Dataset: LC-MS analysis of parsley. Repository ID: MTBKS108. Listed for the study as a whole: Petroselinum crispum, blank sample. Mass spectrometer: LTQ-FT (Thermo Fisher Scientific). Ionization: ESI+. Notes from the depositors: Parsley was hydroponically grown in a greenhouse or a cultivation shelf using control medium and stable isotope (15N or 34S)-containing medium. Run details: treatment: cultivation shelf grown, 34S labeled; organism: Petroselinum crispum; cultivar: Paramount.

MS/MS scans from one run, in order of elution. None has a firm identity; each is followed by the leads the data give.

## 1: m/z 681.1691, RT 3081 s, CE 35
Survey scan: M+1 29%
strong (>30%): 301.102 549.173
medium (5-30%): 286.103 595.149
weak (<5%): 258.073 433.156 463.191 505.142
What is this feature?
Candidate ion formulas, none certain: C34H30N2NaO12+ (89% of fragment height).

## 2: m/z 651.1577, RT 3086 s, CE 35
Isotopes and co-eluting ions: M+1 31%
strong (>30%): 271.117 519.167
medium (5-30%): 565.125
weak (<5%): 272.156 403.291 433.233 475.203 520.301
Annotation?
Candidate ion formulas, none certain: C24H38NaO15P2+ (87% of fragment height).

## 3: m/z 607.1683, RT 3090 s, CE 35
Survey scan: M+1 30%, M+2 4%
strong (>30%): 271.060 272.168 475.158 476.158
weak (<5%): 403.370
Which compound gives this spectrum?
Candidate ion formulas, none certain: C25H37O13P2+ (86% of fragment height).

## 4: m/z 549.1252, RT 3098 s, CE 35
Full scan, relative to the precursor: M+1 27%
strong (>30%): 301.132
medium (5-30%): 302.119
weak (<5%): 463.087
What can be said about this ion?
Tentative composition C25H25O14+. This scan alone may not settle the call. Much of the strong signal is not assigned to this ion.

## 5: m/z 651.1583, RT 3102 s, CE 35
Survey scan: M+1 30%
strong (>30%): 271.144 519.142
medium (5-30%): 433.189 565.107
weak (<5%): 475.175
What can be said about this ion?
Candidate ion formulas, none certain: C28H32N2O14P+ (88% of fragment height).

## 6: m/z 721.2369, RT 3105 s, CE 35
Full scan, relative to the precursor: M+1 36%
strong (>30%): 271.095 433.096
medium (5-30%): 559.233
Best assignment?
Tentative composition C34H41O17+. This scan alone may not settle the call.

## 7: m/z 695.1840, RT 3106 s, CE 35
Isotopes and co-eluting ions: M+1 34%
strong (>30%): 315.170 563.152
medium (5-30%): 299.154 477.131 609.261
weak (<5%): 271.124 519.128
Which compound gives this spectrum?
Candidate ion formulas, none certain: C30H36N2O15P+ (83% of fragment height).

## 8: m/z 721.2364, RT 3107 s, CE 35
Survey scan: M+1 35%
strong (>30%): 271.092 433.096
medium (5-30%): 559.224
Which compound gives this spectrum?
Tentative composition C34H41O17+. This scan alone may not settle the call. Much of the strong signal is not assigned to this ion.

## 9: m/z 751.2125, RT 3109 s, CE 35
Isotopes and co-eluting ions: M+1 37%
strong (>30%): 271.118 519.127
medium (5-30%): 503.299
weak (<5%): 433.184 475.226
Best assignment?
Candidate ion formulas, none certain: C31H45O17P2+ (89% of fragment height). If right, neutral C31H44O17P2, [M+H]+. If C31H45O17P2+: main product ions: 503.299 C29H43O7+, 271.118 C13H19O6+.

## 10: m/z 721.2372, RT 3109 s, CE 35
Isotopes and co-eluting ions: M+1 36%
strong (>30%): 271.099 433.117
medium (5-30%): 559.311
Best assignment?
Tentative composition C34H41O17+. This scan alone may not settle the call. Much of the strong signal is not assigned to this ion.

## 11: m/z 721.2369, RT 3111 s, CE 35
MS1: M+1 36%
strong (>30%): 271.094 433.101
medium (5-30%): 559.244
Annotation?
Tentative composition C34H41O17+. This scan alone may not settle the call.

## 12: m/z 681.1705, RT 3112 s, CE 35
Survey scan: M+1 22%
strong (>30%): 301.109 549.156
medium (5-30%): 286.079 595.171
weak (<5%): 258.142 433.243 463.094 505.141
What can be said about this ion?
Candidate ion formulas, none certain: C36H29N2O12+ (74% of fragment height).

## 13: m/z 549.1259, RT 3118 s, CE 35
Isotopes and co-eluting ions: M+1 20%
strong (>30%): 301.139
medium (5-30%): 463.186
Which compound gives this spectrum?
Tentative composition C25H25O14+. This scan alone may not settle the call. Much of the strong signal is not assigned to this ion.

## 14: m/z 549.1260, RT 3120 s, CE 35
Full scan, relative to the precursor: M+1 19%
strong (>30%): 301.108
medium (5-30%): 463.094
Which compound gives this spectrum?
Tentative composition C25H25O14+. This scan alone may not settle the call. Confidence 0.73.
Chance of each structure: Peonidin 3-(6''-malonyl-glucoside), COc1cc(-c2[o+]c3cc(O)cc(O)c3cc2OC2OC(COC(=O)CC(=O)O)C(O)C(O)C2O)ccc1O as [M]+, p=0.11 | Chrysoeriol 7-O-(6''-malonyl-glucoside), COc1cc(-c2cc(=O)c3c(O)cc(OC4OC(COC(=O)CC(=O)O)C(O)C(O)C4O)cc3o2)ccc1O as [M+H]+, p=0.04 | COc1c(OC2OC(COC(=O)CC(=O)O)C(O)C(O)C2O)cc2oc(-c3ccc(O)cc3)cc(=O)c2c1O as [M+H]+, p=0.03 | COc1c(OC2OC(COC(=O)CC(=O)O)C(O)C(O)C2O)cc2occ(-c3ccc(O)cc3)c(=O)c2c1O as [M+H]+, p=0.03 | Luteolin 4'-methyl ether 7-(6''-malonylglucoside), COc1ccc(-c2cc(=O)c3c(O)cc(OC4OC(COC(=O)CC(=O)O)C(O)C(O)C4O)cc3o2)cc1O as [M+H]+, p=0.03 | something else, p=0.76
Peak assignments: 301.108 C17H17O5+

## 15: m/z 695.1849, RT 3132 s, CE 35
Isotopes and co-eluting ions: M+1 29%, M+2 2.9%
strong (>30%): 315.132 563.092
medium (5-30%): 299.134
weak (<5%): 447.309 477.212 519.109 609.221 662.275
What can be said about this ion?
Candidate ion formulas, none certain: C39H30F3N2O5S+ (80% of fragment height).
